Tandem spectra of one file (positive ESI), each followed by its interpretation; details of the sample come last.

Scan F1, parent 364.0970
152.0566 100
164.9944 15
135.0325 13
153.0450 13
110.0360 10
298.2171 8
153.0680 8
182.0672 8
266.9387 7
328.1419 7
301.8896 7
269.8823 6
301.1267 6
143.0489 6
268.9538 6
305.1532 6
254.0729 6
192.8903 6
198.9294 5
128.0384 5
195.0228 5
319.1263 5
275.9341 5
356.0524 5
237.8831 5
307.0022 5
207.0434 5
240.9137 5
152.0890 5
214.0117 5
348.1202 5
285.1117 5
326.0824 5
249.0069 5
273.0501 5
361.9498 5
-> Tentative formulas, best first: C16H18N3O5S+, score 0.40. Eluted at 884 s.

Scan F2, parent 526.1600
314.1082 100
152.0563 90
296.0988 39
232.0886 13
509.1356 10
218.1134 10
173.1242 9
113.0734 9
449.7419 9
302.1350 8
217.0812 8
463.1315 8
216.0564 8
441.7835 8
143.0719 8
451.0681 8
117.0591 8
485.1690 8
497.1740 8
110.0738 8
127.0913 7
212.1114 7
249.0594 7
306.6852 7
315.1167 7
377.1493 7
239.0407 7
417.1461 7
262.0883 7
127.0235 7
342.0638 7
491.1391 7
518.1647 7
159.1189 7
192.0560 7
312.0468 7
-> Neutral losses: NH3 to 509.1356. Tentative formulas, best first: C24H29N3NaO7S+, score 0.14; C29H24N3O7+, score 0.13; C26H28N3O7S+, score 0.11. Eluted at 1095 s.

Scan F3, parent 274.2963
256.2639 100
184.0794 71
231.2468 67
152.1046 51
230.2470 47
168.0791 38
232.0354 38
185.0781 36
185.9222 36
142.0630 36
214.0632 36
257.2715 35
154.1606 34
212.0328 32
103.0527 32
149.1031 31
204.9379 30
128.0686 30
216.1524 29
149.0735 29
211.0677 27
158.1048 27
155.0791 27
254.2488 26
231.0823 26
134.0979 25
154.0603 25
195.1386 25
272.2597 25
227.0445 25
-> Neutral losses: NH3 to 257.2715. Eluted at 1106 s.

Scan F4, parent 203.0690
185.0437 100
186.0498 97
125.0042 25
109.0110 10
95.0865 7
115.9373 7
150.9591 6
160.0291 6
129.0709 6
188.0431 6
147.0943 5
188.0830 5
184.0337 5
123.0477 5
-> Ion formula probably C12H11O3+. A better scan would help confirm this. Much of the strong signal is not assigned to this ion. Eluted at 1134 s.

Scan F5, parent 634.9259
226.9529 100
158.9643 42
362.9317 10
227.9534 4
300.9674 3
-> Likely inorganic or metal-containing ion. Eluted at 1214 s.

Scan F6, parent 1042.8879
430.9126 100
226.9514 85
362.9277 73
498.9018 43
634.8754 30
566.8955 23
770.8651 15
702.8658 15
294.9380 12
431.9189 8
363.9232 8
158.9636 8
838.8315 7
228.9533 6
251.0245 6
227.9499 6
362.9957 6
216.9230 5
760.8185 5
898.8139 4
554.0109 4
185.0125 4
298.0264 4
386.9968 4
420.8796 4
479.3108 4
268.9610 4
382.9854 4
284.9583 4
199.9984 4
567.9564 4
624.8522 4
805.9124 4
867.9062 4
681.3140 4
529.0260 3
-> Reads as salt cluster ion (C18H32O28P2Na9K2+). Eluted at 1218 s.

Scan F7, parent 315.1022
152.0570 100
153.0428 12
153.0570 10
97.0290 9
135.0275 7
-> Tentative formulas, best first: C13H19N2O5S+, score 0.12. Eluted at 1255 s.

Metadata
Study organism: Colostethus panamansis
MS platform: maXis
Study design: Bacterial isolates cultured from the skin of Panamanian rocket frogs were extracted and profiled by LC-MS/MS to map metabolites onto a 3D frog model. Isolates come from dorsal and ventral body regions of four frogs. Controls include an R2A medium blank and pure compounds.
Medium: R2A broth
Extract: ethyl acetate
Setting: ventral skin
Data set: 3D molecular cartography of the Panamanian rocket frog Colostethus panamansis (Dendrobatidae)
Tags: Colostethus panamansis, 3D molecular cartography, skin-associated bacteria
